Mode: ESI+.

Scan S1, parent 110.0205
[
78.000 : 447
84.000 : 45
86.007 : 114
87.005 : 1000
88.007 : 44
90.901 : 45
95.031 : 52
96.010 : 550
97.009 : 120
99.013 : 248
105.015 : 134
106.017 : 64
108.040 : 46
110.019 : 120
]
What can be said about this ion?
Probably not a sample metabolite as such: magnesium adduct ion, MgC2H4N3O+. A better scan would help confirm this. (p = 0.90). tR 4.1 min.

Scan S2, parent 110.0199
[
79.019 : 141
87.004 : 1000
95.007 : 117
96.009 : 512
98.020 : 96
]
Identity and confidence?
Probably not a sample metabolite as such: magnesium adduct ion, MgC2H7O2Na+. A better scan would help confirm this. (p = 0.78). tR 4.4 min.

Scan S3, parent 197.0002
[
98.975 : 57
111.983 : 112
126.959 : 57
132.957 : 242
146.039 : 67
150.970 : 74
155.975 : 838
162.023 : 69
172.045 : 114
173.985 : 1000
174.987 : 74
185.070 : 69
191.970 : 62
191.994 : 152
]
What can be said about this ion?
Reads as inorganic or metal-containing ion. (p = 0.80). tR 4.0 min.

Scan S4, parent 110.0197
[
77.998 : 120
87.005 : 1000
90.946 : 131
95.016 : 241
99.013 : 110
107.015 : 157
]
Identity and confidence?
Probably not a sample metabolite as such: magnesium adduct ion, MgC2H7O2Na+. A better scan would help confirm this. (p = 0.80). tR 4.1 min.

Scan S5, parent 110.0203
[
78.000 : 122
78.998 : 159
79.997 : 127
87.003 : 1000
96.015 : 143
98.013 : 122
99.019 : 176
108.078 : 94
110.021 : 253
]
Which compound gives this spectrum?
Probably not a sample metabolite as such: magnesium adduct ion, MgC2H4N3O+. A better scan would help confirm this. (p = 0.87). tR 4.2 min.

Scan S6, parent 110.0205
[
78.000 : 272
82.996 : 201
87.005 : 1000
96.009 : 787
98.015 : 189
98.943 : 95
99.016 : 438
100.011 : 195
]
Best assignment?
Probably not a sample metabolite as such: magnesium adduct ion, MgC2H4N3O+. A better scan would help confirm this. (p = 0.90). tR 4.5 min.

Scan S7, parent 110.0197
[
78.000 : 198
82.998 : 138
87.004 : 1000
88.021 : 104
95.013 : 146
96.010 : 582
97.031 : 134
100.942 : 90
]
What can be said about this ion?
Probably not a sample metabolite as such: magnesium adduct ion, MgC2H7O2Na+. A better scan would help confirm this. (p = 0.80). tR 4.2 min.

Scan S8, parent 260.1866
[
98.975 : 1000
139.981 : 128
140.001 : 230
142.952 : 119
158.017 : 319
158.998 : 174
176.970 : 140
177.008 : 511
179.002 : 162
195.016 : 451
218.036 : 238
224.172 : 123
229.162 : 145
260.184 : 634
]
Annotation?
Composition C13H26NO4+; not identified further. A better scan would help confirm this. Some main peaks are unassigned, so the spectrum may be mixed. tR 4.3 min.

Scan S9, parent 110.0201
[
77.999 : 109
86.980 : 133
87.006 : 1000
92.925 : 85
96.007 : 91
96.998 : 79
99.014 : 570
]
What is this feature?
Probably not a sample metabolite as such: magnesium adduct ion, MgC2H7O2Na+. A better scan would help confirm this. (p = 0.80). tR 4.0 min.

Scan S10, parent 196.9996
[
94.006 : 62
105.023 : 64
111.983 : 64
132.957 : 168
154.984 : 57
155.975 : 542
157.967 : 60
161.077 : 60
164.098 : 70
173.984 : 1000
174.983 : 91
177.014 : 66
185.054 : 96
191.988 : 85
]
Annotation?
Reads as inorganic or metal-containing ion. (p = 0.80). tR 4.1 min.

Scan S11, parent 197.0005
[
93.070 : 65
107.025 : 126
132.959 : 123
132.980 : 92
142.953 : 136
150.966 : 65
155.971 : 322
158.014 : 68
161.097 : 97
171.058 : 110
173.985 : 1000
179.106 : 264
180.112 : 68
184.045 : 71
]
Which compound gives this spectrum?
Best ion formula, uncertain: C7H5N2O3S+. A better scan would help confirm this. Some main peaks are unassigned, so the spectrum may be mixed. tR 4.5 min.

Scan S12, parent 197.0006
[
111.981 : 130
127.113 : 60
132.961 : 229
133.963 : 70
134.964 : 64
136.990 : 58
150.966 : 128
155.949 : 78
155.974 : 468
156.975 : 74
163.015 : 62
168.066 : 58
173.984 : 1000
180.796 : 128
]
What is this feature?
Reads as inorganic or metal-containing ion. (p = 0.80). tR 4.1 min.

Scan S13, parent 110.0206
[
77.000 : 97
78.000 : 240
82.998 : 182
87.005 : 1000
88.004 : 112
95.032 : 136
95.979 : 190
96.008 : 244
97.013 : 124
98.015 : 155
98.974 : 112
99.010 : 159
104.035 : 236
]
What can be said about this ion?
Probably not a sample metabolite as such: magnesium adduct ion, MgC2H4N3O+. A better scan would help confirm this. (p = 0.90). tR 4.4 min.

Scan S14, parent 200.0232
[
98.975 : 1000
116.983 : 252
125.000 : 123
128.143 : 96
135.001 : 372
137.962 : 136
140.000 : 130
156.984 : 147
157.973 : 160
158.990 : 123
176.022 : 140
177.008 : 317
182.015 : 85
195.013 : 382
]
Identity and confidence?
Probably not a sample metabolite as such: calcium adduct ion, CaC6H10NO4+. A better scan would help confirm this. (p = 0.95). tR 4.1 min.

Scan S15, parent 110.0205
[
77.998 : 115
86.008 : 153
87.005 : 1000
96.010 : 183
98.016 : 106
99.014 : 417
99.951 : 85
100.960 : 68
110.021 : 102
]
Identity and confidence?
Probably not a sample metabolite as such: magnesium adduct ion, MgC2H4N3O+. A better scan would help confirm this. (p = 0.90). tR 4.0 min.

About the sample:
MS platform: maXis
Run type: pooled QC
Study: CalTech murine model autism study
Accession: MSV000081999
